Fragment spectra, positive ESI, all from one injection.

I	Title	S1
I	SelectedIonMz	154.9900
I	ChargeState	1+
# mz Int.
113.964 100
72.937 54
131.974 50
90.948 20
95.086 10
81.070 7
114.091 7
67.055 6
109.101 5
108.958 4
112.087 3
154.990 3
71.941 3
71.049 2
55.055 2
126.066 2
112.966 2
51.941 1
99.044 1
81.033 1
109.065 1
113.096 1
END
Reads as inorganic or metal-containing ion. Estimated probability 0.80. tR 4.1 min.

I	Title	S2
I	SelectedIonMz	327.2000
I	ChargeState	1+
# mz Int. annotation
89.060 100 C4H9O2+
133.086 51 C6H13O3+ loss of C8H18O5
137.060 13 C8H9O2+ loss of C6H22O6
177.112 10 C8H17O4+ loss of C6H14O4
277.179 9
73.029 7 C3H5O2+
283.174 6 C12H27O7+ loss of C2H4O
327.198 5 precursor
87.044 5 C4H7O2+
81.070 4
95.086 3
295.190 3
109.101 3
98.984 2
107.086 2
83.086 2
93.070 2
111.044 2
119.085 2
69.070 2
105.070 2
231.174 2
END
Likely heptaethylene glycol, OCCOCCOCCOCCOCCOCCOCCO (C14H30O8, [M+H]+). Likely class: Organooxygen compounds. Estimated probability 0.72. tR 4.1 min.
Candidates for C14H30O8 [M+H]+, with the chance of each: heptaethylene glycol, OCCOCCOCCOCCOCCOCCOCCO, p=0.72; other, p=0.28

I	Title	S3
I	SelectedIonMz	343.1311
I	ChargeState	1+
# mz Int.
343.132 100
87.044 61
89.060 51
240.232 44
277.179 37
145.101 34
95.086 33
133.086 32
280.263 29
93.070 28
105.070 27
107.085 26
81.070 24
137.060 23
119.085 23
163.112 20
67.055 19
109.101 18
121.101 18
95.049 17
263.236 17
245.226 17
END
Fragments with one fitting formula: 145.101 C11H13+, 133.086 C6H13O3+, 121.101 C9H13+, 119.085 C9H11+, 109.101 C8H13+, 107.085 C8H11+, 105.070 C8H9+, 95.086 C7H11+, 95.049 C6H7O+, 93.070 C7H9+, 89.060 C4H9O2+, 87.044 C4H7O2+, 81.070 C6H9+, 67.055 C5H7+. Possible markers: 133.086 (polyethylene glycol unit), 89.060 (polyethylene glycol unit). tR 4.1 min.

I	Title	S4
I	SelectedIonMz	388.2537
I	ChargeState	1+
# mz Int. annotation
89.060 100 C4H9O2+
133.086 62 C6H13O3+
177.112 17 C8H17O4+
371.227 15 C16H35O9+ loss of NH3
172.943 9
341.130 7
190.954 5
87.044 5 C4H7O2+
93.070 4
119.086 4
260.129 3
221.139 3
342.134 3
95.085 3
81.070 3
67.055 3
79.054 3
109.101 2
239.149 1
135.080 1
134.089 1
107.085 1
END
Likely Octaethylene glycol, OCCOCCOCCOCCOCCOCCOCCOCCO (C16H34O9, [M+NH4]+). Likely class: Organooxygen compounds. Estimated probability 0.76. tR 4.1 min.
Candidates for C16H34O9 [M+NH4]+, with the chance of each: Octaethylene glycol, OCCOCCOCCOCCOCCOCCOCCOCCO, p=0.76; other, p=0.24

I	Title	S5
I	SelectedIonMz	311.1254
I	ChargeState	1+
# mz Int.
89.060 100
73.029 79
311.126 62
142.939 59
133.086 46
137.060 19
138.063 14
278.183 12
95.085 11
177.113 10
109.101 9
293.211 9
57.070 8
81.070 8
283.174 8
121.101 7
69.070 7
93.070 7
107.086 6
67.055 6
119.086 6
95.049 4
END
Fragments with one fitting formula: 121.101 C9H13+, 119.086 C9H11+, 109.101 C8H13+, 107.086 C8H11+, 95.085 C7H11+, 93.070 C7H9+, 89.060 C4H9O2+, 81.070 C6H9+, 73.029 C3H5O2+, 69.070 C5H9+, 67.055 C5H7+, 57.070 C4H9+. Possible markers: 89.060 (polyethylene glycol unit). tR 4.1 min.

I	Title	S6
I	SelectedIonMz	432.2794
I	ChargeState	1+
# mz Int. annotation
89.060 100 C4H9O2+
133.086 64 C6H13O3+
177.112 18 C8H17O4+
415.254 13 C18H39O10+ loss of NH3
119.085 11 C9H11+
87.044 7 C4H7O2+
135.081 4 C9H11O+
391.146 4
120.089 2
131.070 2
373.133 2
283.174 2
221.137 1
81.070 1
133.065 1
392.148 1
90.063 1
109.101 1
345.123 1
107.070 1
83.086 1
END
Likely Nonaethylene glycol, OCCOCCOCCOCCOCCOCCOCCOCCOCCO (C18H38O10, [M+NH4]+). Likely class: Organooxygen compounds. Estimated probability 0.87. tR 4.1 min.
Candidates for C18H38O10 [M+NH4]+, with the chance of each: Nonaethylene glycol, OCCOCCOCCOCCOCCOCCOCCOCCOCCO, p=0.87; other, p=0.13

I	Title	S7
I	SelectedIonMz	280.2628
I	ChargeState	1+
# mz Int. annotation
95.086 100 C7H11+ loss of C11H23NO
81.070 91 C6H9+ loss of C12H25NO
109.101 67 C8H13+ loss of C10H21NO
69.070 59 C5H9+
245.226 56 C18H29+ loss of H2O + NH3
67.055 52 C5H7+
83.086 51 C6H11+ loss of C12H23NO
263.236 47 C18H31O+ loss of NH3
133.101 44 C10H13+ loss of C8H21NO
97.101 37 C7H13+ loss of C11H21NO
121.101 36 C9H13+ loss of C9H21NO
119.086 32 C9H11+ loss of C9H23NO
123.117 31 C9H15+ loss of C9H19NO
280.263 31 precursor
147.117 29 C11H15+ loss of C7H19NO
55.055 27 C4H7+
57.070 26 C4H9+
93.070 26 C7H9+ loss of C11H25NO
107.086 26 C8H11+ loss of C10H23NO
105.070 24 C8H9+ loss of C10H25NO
135.117 23 C10H15+ loss of C8H19NO
161.133 23
END
Tentatively the lipid FA 18:2 amide (C18H33NO, [M+H]+). Estimated probability 0.66. tR 4.1 min.

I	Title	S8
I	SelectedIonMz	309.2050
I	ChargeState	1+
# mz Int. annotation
137.060 100 C8H9O2+ loss of C10H20O2
277.179 49 C17H25O3+ loss of CH4O
295.190 20 C17H27O4+ loss of CH2
231.174 13 C16H23O+ loss of C2H6O3
111.044 13 C6H7O2+ loss of C12H22O2
249.184 12 C16H25O2+ loss of C2H4O2
81.070 11 C6H9+
203.179 9 C15H23+ loss of C3H6O4
193.122 7 C12H17O2+ loss of C6H12O2
147.117 7 C11H15+ loss of C7H14O4
161.096 7 C11H13O+ loss of C7H16O3
175.112 6 C12H15O+ loss of C6H14O3
121.101 6 C9H13+ loss of C9H16O4
135.117 5 C10H15+ loss of C8H14O4
95.085 5 C7H11+
109.101 4 C8H13+
278.182 4
149.096 4 C10H13O+ loss of C8H16O3
69.070 4 C5H9+
109.065 4 C7H9O+
165.091 4
107.085 4
END
Likely formula C18H28O4 ([M+H]+, ion C18H29O4+). Estimated probability 0.80. tR 4.1 min.

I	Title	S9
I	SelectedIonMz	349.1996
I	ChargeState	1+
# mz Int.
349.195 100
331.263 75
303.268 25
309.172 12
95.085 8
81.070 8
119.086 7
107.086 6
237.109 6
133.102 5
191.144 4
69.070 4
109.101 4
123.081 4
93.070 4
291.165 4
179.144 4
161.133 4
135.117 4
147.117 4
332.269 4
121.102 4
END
Fragments with one fitting formula: 147.117 C11H15+, 135.117 C10H15+, 133.102 C10H13+, 123.081 C8H11O+, 121.102 C9H13+, 119.086 C9H11+, 109.101 C8H13+, 107.086 C8H11+, 95.085 C7H11+, 93.070 C7H9+, 81.070 C6H9+, 69.070 C5H9+. tR 4.1 min.

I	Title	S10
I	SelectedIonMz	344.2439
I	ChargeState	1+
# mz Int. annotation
89.060 100
277.179 81 C17H25O3+ loss of CH9NO2
133.086 62
137.060 54 C8H9O2+
295.190 35 C17H27O4+ loss of CH7NO
327.201 29
193.122 15
177.112 15
240.232 11 C15H30NO+ loss of C3H4O4
249.185 11 C16H25O2+ loss of C2H9NO3
81.070 11 C6H9+
231.174 11 C16H23O+ loss of C2H11NO4
107.085 10 C8H11+
145.101 9 C11H13+ loss of C7H21NO5
109.101 9 C8H13+
278.182 8
111.044 8 C6H7O2+
95.086 8 C7H11+
149.096 7 C10H13O+ loss of C8H21NO4
93.070 7 C7H9+
121.101 7 C9H13+
135.117 7 C10H15+
END
Tentative composition C18H34NO5+. A better scan would help confirm this. Estimated probability 0.72. tR 4.1 min.

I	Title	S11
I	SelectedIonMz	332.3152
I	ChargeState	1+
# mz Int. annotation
332.315 100 precursor
284.294 34 C18H38NO+ loss of CH4O2
276.053 12
88.076 11 C4H10NO+
57.070 9 C4H9+
122.081 9 C4H12NO3+
74.060 8 C3H8NO+
154.017 8
58.066 7 C3H8N+
56.050 6 C3H6N+
149.060 4
118.086 4 C5H12NO2+
91.054 4 C7H7+
314.304 3 C19H40NO2+ loss of H2O
123.044 3
285.297 2
71.086 2 C5H11+
109.101 2 C8H13+
86.060 2 C4H8NO+
277.055 2
95.085 2 C7H11+
85.101 2 C6H13+
END
Tentative composition C19H42NO3+. Estimated probability 0.82. tR 4.1 min.
Candidates for C19H42NO3 [M]+, with the chance of each: CCCCCCCCCCCCCCC[N+](O)(CCO)CCO (in silico), p=0.14; other, p=0.86

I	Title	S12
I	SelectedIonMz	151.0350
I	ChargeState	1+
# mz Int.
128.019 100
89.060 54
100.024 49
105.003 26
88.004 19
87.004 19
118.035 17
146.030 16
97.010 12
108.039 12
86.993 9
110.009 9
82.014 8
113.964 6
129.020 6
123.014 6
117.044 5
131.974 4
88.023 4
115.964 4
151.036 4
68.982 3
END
Reads as magnesium adduct ion (MgC5H7N2O2+). A better scan would help confirm this. Estimated probability 0.77. tR 4.2 min.

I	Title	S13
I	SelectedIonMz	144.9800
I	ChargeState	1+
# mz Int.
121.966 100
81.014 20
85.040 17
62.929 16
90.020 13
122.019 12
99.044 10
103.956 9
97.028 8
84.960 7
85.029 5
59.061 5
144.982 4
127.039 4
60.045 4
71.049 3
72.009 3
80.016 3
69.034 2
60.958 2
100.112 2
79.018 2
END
Unassigned. tR 4.2 min.

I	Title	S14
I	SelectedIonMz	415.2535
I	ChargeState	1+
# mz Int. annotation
89.060 100 C4H9O2+
133.086 50 C6H13O3+
177.112 11 C8H17O4+
119.086 10 C9H11+
87.044 6 C4H7O2+
73.029 6 C3H5O2+
160.097 5
133.065 5 C9H9O+
375.171 3
415.253 2 precursor
107.070 2
398.186 2
131.070 1
END
Likely Nonaethylene glycol, OCCOCCOCCOCCOCCOCCOCCOCCOCCO (C18H38O10, [M+H]+). Likely class: Organooxygen compounds. Estimated probability 0.88. tR 4.2 min.
Candidates for C18H38O10 [M+H]+, with the chance of each: Nonaethylene glycol, OCCOCCOCCOCCOCCOCCOCCOCCOCCO, p=0.88; other, p=0.12

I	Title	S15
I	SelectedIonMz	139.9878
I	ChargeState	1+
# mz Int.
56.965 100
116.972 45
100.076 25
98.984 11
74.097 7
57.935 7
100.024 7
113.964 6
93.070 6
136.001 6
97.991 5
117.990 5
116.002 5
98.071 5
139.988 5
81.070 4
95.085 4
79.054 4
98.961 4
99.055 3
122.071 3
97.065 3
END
Reads as inorganic or metal-containing ion. Estimated probability 0.80. tR 4.2 min.

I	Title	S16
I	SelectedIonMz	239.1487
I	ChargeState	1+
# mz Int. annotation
89.060 100 C4H9O2+ loss of C6H14O4
133.086 37 C6H13O3+ loss of C4H10O3
73.029 8 C3H5O2+ loss of C7H18O4
239.149 7 precursor
195.122 5 C8H19O5+ loss of C2H4O
117.091 4
223.154 4
177.112 4
150.007 3
73.065 3
57.070 3
151.096 3
87.044 2
107.070 2
56.965 2
90.063 2
187.108 2
END
Likely pentaethylene glycol, OCCOCCOCCOCCOCCO (C10H22O6, [M+H]+). Likely class: Organooxygen compounds. Estimated probability 0.86. tR 4.2 min.
Candidates for C10H22O6 [M+H]+, with the chance of each: pentaethylene glycol, OCCOCCOCCOCCOCCO, p=0.86; other, p=0.14

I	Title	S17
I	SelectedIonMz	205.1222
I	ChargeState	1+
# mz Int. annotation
205.122 100 precursor
113.964 34
131.974 18
114.055 16
96.045 16
97.028 12 C5H5O2+ loss of C8H12
145.101 12 C11H13+ loss of C2H4O2
163.076 11 C10H11O2+ loss of C3H6
85.028 11 C4H5O2+ loss of C9H12
73.029 10 C3H5O2+ loss of C10H12
159.117 9 C12H15+ loss of CH2O2
107.085 7 C8H11+ loss of C5H6O2
60.045 7
131.086 7 C10H11+ loss of C3H6O2
137.096 7 C9H13O+ loss of C4H4O
121.101 6 C9H13+ loss of C4H4O2
187.112 3 C13H15O+ loss of H2O
126.055 3
168.065 3
117.070 3 C9H9+ loss of C4H8O2
138.054 3
105.070 3 C8H9+ loss of C5H8O2
END
Ion formula C13H17O2+; adduct and structure open. Estimated probability 0.99. tR 4.2 min.

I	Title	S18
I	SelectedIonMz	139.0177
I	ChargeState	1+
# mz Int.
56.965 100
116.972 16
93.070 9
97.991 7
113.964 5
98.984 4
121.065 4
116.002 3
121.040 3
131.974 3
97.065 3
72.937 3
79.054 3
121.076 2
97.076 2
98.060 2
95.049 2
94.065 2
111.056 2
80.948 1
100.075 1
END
Reads as calcium adduct ion (CaC4H7N2O+). Estimated probability 0.92. tR 4.2 min.

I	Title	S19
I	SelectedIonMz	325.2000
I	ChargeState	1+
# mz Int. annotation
209.117 100 C12H17O3+ loss of C6H12O2
237.112 99 C13H17O4+ loss of C5H12O
307.227 34
269.138 22 C14H21O5+ loss of C4H8
289.216 21
137.096 14 C9H13O+ loss of C9H16O4
165.128 12 C11H17O+ loss of C7H12O4
81.070 9 C6H9+
57.070 9 C4H9+
95.086 9 C7H11+
261.221 8
293.175 7 C17H25O4+ loss of CH4O
93.070 7 C7H9+
133.101 7 C10H13+ loss of C8H16O5
153.055 6 C8H9O3+ loss of C10H20O2
119.086 6 C9H11+
111.044 6 C6H7O2+
181.050 6 C9H9O4+ loss of C9H20O
71.049 6 C4H7O+
145.101 6 C11H13+ loss of C7H16O5
67.055 6 C5H7+
121.101 6 C9H13+
END
Tentative composition C18H29O5+. Estimated probability 0.54. tR 4.2 min.

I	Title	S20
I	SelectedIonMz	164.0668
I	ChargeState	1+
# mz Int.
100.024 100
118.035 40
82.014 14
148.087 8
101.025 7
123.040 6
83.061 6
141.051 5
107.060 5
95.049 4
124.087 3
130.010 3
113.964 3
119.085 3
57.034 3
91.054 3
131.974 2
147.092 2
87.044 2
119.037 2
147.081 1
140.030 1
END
No confident match or formula. tR 4.2 min.

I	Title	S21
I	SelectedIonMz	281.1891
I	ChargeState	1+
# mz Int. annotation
133.065 100 C9H9O+ loss of C11H16
81.070 70 C6H9+
95.085 63 C7H11+ loss of C13H14O
69.070 47 C5H9+
109.101 42 C8H13+ loss of C12H12O
137.060 42
133.101 41 C10H13+ loss of C10H12O
83.086 40 C6H11+ loss of C14H14O
119.086 38 C9H11+ loss of C11H14O
281.189 38 precursor
67.055 34 C5H7+
245.226 31
263.236 29
105.070 29 C8H9+ loss of C12H16O
150.027 27
149.024 27
107.085 27 C8H11+ loss of C12H14O
97.101 27 C7H13+ loss of C13H12O
121.101 25 C9H13+ loss of C11H12O
123.117 23 C9H15+ loss of C11H10O
57.070 22 C4H9+
55.055 22 C4H7+
END
Tentative composition C20H25O+. Estimated probability 0.78. tR 4.2 min.

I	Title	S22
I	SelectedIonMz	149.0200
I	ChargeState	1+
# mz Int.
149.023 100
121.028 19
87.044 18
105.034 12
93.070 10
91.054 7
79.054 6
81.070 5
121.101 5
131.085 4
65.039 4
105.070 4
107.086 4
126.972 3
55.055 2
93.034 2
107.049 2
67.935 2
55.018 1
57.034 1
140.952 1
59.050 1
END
Fragments with one fitting formula: 93.034 C6H5O+, 65.039 C5H5+, 57.034 C3H5O+, 55.018 C3H3O+. tR 4.2 min.

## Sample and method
Source given for the study: environmental samples
Acquired on: Q Exactive
Preparation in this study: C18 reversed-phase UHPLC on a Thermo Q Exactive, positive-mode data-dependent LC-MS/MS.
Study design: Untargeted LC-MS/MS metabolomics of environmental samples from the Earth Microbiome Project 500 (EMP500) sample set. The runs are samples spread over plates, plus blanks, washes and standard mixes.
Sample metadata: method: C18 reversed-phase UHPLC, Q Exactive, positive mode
Study: EMP 500 Metabolomics
Tags: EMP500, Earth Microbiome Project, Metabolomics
